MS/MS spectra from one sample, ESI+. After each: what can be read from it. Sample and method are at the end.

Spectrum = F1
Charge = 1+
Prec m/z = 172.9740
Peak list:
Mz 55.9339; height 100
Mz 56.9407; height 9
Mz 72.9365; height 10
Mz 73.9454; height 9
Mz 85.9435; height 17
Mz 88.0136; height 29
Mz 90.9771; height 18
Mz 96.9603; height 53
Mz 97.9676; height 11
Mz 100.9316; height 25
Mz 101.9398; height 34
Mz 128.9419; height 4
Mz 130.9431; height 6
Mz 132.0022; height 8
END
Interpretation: Reads as inorganic or metal-containing ion. Observed at 0.1 min.

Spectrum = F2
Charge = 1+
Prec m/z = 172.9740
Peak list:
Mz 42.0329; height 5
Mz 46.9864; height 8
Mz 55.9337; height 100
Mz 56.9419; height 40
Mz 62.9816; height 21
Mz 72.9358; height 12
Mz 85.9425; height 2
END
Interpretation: Reads as inorganic or metal-containing ion. Observed at 0.1 min.

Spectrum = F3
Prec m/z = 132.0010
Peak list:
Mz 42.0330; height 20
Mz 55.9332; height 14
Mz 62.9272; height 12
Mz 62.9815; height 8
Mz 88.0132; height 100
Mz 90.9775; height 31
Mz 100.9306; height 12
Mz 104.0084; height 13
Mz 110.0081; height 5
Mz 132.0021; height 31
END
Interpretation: Reads as inorganic or metal-containing ion. A better scan would help confirm this. Observed at 0.1 min.

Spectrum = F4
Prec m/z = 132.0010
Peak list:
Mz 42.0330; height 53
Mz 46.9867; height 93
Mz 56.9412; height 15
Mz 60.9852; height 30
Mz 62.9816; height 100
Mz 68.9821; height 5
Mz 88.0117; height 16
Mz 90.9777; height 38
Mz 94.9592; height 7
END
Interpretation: Reads as inorganic or metal-containing ion. Observed at 0.1 min.

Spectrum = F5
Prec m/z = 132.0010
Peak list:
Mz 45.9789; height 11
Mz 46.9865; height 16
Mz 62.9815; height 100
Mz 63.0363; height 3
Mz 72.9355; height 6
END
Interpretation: Reads as inorganic or metal-containing ion. Observed at 0.1 min.

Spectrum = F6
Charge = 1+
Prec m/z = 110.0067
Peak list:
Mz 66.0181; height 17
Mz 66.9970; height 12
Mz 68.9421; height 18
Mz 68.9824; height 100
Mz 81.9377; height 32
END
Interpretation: Reads as inorganic or metal-containing ion. Observed at 0.2 min.

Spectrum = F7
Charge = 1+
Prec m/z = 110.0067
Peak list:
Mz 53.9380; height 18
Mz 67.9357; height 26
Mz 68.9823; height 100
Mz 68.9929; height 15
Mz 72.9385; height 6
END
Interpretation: Reads as inorganic or metal-containing ion. Observed at 0.2 min.

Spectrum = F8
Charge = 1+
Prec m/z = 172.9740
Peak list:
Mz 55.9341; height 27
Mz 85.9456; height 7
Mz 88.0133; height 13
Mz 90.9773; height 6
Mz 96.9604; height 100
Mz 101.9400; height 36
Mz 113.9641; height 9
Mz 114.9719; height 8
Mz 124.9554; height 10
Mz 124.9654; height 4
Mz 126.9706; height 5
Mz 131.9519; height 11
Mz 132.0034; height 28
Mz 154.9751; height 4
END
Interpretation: Reads as inorganic or metal-containing ion. Observed at 0.2 min.

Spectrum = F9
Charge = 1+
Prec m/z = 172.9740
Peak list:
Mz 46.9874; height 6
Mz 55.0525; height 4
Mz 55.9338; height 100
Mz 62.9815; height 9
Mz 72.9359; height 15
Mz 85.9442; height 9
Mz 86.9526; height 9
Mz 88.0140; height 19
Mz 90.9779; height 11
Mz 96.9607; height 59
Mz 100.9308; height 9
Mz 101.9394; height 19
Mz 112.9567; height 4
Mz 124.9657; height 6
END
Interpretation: Reads as inorganic or metal-containing ion. Observed at 0.2 min.

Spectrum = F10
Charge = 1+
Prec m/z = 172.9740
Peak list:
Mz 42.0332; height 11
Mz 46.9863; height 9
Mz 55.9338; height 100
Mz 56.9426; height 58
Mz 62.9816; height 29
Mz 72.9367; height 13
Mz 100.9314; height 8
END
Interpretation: Reads as inorganic or metal-containing ion. Observed at 0.2 min.

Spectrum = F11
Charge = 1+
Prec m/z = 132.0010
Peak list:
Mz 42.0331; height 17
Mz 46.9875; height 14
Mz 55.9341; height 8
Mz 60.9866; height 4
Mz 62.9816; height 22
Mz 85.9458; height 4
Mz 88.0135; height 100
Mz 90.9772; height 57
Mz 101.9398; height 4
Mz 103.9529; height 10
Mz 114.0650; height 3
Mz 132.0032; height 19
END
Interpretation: Reads as inorganic or metal-containing ion. A better scan would help confirm this. Observed at 0.2 min.

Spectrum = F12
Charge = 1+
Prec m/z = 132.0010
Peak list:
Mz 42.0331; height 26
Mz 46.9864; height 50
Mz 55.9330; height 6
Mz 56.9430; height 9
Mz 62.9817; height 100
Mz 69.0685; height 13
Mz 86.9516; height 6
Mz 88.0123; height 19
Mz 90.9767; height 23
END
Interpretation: Reads as inorganic or metal-containing ion. Observed at 0.2 min.

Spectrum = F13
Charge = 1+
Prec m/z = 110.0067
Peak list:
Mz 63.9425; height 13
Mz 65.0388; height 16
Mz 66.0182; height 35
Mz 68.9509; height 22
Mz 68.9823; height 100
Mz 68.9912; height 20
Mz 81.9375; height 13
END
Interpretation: Reads as inorganic or metal-containing ion. A better scan would help confirm this. Observed at 0.2 min.

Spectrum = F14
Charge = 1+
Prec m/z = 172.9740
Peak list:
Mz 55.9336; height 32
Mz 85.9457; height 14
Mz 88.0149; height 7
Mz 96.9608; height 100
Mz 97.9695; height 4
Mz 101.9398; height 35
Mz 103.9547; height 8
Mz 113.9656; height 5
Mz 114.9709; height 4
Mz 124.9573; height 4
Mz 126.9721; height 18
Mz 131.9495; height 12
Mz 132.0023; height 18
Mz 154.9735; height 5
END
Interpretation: Reads as inorganic or metal-containing ion. Observed at 0.2 min.

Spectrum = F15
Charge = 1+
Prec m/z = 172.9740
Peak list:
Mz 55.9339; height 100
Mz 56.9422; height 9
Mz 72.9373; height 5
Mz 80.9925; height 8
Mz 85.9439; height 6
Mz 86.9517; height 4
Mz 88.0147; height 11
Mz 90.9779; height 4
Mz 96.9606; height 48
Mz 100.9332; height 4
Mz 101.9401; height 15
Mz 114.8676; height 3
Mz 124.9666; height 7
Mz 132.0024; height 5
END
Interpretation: Reads as inorganic or metal-containing ion. Observed at 0.2 min.

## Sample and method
Organism or sample type: Penicillium atrosanguineum
Mass spectrometer: 6545 Q-TOF LC/MS
Preparation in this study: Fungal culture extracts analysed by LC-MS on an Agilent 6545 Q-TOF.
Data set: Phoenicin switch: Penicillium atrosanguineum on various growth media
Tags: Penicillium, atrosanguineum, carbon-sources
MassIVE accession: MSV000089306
